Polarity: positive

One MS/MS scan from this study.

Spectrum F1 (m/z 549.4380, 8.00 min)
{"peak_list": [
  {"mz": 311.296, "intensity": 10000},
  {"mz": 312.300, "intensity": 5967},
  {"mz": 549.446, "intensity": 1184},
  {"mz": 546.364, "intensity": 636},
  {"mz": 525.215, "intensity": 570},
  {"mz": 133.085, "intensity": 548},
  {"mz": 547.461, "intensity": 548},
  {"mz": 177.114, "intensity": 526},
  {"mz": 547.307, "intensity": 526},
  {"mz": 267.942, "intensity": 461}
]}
Tentative composition C30H61O8+. A better scan would help confirm this.
